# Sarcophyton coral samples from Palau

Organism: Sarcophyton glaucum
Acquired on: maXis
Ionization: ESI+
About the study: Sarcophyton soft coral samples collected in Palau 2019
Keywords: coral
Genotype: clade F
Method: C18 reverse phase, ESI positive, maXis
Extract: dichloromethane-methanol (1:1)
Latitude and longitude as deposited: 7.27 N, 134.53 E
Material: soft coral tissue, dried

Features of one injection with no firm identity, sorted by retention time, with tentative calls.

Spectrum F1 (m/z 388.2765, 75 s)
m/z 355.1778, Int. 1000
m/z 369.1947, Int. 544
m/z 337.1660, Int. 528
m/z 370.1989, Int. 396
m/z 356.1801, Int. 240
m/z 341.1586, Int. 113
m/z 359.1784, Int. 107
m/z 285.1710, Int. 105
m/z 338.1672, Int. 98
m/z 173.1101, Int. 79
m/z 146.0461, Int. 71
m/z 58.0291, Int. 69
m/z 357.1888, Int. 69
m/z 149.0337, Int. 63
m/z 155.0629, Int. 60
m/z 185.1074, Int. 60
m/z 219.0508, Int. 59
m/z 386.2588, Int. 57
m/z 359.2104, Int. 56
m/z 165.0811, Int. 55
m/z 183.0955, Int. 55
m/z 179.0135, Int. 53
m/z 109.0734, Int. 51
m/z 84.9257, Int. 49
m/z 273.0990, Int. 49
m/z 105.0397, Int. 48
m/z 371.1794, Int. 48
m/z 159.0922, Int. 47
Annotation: Fragments with one fitting formula: 146.0461 C6H4N5+, 58.0291 C2H4NO+.

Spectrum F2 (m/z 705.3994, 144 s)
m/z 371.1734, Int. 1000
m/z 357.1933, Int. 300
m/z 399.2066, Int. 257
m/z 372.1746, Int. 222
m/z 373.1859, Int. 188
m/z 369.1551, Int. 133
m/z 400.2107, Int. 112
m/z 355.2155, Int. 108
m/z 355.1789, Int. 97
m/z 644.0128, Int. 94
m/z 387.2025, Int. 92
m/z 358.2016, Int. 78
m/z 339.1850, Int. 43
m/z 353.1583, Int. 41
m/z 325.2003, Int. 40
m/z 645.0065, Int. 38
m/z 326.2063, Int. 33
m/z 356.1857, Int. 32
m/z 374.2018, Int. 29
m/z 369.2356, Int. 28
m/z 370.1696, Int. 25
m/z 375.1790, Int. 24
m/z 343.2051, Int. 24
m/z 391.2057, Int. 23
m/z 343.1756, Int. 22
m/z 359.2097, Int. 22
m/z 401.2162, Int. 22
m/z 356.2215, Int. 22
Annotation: Ranked ion formulas (unconfirmed): C34H61N2O11S+ (93% of fragment height).

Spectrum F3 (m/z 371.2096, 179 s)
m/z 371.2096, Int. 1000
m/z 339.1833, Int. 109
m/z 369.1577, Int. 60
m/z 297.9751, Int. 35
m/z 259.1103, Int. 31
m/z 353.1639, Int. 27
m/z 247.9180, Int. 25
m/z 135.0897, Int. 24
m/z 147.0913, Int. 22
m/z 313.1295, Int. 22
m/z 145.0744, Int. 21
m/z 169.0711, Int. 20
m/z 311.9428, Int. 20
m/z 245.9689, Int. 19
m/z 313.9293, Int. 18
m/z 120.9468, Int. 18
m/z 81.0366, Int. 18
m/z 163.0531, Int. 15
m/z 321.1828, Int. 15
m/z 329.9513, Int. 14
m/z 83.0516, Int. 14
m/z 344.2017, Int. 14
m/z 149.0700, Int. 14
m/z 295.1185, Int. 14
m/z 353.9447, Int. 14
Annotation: Precursor loses CH4O to 339.1833. Fragments with one fitting formula: 147.0913 C9H11N2+.

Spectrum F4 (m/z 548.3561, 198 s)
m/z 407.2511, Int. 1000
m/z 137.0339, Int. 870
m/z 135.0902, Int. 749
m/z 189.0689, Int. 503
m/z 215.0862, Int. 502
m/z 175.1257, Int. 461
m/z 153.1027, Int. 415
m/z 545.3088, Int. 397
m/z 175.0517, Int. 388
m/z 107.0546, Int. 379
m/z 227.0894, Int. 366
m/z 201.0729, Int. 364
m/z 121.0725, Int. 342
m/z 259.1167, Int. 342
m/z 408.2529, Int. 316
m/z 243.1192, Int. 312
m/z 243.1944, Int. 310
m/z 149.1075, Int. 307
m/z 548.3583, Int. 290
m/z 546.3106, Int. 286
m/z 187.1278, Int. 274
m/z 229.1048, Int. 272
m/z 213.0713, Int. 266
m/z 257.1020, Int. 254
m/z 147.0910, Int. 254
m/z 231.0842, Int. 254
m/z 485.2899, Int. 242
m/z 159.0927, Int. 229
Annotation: Fragments with one fitting formula: 153.1027 C8H13N2O+, 149.1075 C9H13N2+.

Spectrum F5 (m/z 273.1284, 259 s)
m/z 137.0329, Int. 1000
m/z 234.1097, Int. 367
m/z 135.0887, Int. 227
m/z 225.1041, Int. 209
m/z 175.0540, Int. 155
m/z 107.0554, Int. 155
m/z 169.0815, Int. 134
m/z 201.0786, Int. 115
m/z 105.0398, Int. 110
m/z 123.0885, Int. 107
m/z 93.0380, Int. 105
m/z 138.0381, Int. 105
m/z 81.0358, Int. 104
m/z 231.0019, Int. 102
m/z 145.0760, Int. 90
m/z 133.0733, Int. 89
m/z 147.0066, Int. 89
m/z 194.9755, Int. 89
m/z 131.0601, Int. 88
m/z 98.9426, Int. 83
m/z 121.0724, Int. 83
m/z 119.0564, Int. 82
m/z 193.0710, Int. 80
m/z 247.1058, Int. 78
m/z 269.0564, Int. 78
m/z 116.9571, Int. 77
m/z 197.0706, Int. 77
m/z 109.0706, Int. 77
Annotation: Not annotated.

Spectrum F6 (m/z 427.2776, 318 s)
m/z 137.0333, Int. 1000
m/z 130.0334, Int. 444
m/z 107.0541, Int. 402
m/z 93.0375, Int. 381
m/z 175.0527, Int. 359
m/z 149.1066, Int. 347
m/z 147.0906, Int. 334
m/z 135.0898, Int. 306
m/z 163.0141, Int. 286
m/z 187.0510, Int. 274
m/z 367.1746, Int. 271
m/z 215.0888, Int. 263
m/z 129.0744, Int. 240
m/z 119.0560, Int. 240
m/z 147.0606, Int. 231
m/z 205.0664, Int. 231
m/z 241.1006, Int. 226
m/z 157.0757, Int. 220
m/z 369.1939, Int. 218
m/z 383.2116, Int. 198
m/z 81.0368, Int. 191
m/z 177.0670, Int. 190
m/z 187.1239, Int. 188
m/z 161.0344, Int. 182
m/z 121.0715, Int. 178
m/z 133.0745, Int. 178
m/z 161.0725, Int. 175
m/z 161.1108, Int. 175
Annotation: Fragments with one fitting formula: 157.0757 C10H9N2+.

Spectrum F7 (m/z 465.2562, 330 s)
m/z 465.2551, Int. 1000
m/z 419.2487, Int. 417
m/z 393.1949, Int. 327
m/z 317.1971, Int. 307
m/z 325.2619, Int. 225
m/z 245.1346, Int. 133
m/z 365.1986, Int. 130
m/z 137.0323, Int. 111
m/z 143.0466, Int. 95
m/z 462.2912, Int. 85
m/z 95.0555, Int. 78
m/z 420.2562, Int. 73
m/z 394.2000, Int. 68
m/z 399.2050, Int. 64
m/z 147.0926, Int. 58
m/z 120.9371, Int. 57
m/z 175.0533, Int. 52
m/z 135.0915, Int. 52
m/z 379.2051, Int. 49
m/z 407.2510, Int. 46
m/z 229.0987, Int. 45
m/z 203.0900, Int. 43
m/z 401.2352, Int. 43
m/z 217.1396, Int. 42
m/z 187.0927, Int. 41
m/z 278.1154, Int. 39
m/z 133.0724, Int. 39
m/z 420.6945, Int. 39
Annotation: Precursor loses CH2O2 to 419.2487. Fragments with one fitting formula: 135.0915 C8H11N2+.

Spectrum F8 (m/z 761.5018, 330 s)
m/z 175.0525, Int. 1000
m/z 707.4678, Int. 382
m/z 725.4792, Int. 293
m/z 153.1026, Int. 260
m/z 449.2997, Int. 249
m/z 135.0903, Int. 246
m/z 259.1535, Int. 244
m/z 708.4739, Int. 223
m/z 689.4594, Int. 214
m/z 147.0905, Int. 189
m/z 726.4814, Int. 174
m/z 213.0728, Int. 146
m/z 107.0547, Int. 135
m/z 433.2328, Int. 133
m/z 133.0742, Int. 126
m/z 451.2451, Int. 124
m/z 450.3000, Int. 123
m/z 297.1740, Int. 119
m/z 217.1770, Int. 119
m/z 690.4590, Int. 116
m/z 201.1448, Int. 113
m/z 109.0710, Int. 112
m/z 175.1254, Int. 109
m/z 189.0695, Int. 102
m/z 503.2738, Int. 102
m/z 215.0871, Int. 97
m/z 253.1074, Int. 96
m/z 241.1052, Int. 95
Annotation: Precursor loses 2 H2O to 725.4792, 3 H2O to 707.4678. Fragments with one fitting formula: 153.1026 C8H13N2O+.

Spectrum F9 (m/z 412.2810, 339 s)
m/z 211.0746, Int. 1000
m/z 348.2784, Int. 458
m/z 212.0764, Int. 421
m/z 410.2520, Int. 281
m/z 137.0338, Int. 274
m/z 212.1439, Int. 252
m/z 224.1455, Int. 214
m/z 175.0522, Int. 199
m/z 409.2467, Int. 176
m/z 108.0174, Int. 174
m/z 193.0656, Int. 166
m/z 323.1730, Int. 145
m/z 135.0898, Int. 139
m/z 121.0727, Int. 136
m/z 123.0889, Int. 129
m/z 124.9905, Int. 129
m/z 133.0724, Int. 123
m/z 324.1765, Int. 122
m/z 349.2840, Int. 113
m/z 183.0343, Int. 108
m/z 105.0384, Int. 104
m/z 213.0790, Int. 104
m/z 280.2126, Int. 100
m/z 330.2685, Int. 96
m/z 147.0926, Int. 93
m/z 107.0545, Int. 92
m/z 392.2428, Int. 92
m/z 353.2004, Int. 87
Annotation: Not annotated.

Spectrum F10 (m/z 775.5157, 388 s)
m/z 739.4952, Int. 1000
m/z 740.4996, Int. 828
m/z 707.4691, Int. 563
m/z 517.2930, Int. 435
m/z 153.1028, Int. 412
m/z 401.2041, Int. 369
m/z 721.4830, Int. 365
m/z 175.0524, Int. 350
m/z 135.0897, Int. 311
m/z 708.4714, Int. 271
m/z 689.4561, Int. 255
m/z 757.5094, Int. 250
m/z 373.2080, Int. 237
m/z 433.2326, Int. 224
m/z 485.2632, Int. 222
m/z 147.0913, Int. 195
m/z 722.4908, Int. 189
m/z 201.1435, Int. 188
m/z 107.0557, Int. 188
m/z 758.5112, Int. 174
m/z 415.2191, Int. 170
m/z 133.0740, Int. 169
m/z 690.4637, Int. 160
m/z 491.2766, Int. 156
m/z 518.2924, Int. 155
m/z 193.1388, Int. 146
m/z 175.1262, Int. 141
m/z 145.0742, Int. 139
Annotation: Precursor loses 2 H2O to 739.4952, 3 H2O to 721.4830. Fragments with one fitting formula: 153.1028 C8H13N2O+, 147.0913 C9H11N2+.

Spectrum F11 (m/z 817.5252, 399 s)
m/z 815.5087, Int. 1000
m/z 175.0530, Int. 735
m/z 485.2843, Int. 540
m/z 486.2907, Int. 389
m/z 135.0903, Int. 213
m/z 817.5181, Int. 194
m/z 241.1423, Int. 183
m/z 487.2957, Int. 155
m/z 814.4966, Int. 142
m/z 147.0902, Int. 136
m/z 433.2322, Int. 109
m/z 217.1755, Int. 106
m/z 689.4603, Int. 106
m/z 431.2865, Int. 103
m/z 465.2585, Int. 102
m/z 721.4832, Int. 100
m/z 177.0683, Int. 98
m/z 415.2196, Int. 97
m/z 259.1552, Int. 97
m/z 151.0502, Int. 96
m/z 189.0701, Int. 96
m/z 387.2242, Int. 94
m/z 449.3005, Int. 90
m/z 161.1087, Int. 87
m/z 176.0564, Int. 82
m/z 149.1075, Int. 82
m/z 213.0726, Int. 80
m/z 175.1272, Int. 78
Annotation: Fragments with one fitting formula: 149.1075 C9H13N2+.

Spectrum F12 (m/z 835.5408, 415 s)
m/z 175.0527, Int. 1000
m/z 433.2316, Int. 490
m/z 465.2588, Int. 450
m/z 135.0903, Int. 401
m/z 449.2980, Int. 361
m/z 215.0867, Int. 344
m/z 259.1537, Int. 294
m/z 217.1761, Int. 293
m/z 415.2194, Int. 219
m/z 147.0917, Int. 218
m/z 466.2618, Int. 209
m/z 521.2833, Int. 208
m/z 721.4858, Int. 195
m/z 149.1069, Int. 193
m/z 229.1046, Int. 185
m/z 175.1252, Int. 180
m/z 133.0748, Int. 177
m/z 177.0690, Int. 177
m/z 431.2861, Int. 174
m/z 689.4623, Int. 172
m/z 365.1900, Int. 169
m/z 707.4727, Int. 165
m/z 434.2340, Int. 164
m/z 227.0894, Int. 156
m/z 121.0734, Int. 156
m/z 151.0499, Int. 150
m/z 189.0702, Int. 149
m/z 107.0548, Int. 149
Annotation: Fragments with one fitting formula: 149.1069 C9H13N2+, 147.0917 C9H11N2+.

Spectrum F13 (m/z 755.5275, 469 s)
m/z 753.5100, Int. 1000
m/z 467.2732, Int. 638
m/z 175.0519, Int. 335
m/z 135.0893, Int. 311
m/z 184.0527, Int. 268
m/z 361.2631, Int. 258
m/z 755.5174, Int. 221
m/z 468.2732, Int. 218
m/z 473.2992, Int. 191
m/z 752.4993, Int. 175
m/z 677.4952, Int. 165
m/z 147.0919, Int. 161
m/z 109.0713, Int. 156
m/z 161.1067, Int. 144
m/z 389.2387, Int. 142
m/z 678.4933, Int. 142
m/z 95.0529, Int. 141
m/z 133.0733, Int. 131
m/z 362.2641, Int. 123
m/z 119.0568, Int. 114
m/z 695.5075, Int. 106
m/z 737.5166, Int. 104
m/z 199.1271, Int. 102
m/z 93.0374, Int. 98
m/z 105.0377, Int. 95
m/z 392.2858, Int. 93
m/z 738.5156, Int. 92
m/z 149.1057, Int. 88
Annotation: Precursor loses H2O to 737.5166. Fragments with one fitting formula: 147.0919 C9H11N2+.

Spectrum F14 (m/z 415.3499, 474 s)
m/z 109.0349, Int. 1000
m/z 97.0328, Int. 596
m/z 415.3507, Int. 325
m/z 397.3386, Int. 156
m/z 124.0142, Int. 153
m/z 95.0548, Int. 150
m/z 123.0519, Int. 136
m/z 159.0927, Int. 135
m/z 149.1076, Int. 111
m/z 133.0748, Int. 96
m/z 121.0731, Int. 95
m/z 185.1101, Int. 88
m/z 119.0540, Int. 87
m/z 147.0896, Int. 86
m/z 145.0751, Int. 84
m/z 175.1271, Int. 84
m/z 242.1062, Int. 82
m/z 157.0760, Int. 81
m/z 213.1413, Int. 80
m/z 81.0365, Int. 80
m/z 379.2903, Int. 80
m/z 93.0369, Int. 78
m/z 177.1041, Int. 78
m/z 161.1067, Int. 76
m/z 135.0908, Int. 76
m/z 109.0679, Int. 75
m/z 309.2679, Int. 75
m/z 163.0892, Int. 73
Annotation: Precursor loses H2O to 397.3386. Fragments with one fitting formula: 161.1067 C10H13N2+, 157.0760 C10H9N2+, 149.1076 C9H13N2+.

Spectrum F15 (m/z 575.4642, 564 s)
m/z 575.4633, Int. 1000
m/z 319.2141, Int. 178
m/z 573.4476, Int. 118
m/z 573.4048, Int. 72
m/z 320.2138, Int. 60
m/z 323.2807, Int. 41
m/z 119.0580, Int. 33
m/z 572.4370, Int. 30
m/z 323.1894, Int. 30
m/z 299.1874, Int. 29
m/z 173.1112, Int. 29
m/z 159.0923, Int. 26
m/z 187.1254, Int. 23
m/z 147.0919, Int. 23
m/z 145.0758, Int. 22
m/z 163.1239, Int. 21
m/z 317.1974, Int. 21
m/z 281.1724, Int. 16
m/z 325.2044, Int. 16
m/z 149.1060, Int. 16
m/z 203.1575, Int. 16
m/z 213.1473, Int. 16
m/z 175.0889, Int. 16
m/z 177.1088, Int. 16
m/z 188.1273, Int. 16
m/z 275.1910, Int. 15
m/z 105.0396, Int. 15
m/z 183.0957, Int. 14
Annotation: Fragments with one fitting formula: 159.0923 C10H11N2+, 147.0919 C9H11N2+, 145.0758 C9H9N2+.

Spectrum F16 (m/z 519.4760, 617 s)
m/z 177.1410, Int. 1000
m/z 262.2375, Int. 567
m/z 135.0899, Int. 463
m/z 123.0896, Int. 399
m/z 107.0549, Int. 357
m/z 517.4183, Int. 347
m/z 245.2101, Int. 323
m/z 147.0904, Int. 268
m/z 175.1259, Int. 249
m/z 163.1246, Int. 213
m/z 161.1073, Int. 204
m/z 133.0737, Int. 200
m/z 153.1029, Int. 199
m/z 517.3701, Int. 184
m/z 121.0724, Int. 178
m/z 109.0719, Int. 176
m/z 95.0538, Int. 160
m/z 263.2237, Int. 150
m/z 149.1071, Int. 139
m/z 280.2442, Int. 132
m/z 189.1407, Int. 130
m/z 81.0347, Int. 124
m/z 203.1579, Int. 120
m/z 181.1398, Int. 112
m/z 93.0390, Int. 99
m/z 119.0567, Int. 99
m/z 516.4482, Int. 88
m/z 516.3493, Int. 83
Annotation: Fragments with one fitting formula: 161.1073 C10H13N2+, 149.1071 C9H13N2+.

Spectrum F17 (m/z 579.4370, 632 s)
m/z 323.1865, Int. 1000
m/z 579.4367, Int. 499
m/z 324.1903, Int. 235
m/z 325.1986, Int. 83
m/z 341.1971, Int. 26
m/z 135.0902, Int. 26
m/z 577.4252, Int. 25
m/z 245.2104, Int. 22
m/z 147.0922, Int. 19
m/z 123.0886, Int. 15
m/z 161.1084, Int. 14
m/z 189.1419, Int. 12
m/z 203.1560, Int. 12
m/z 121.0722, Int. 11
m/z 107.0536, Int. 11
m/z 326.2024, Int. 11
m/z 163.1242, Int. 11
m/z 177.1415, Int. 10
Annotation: Ranked ion formulas (unconfirmed): C33H59N2O6+ (41% of fragment height).

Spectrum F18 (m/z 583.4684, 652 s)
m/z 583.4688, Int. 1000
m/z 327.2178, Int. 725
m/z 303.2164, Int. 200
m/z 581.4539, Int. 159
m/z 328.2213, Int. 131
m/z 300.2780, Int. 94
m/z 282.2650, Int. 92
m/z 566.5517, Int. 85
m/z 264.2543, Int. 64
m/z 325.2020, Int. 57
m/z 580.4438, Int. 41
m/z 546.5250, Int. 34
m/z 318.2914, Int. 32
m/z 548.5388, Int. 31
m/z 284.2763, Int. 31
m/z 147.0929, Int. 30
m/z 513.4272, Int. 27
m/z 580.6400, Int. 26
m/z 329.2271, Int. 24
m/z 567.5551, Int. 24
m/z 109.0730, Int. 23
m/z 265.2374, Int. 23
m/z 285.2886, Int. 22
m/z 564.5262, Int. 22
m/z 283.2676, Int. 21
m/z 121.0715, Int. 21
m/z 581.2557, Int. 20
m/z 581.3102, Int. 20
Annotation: Ranked ion formulas (unconfirmed): C33H63N2O6+ (52% of fragment height).
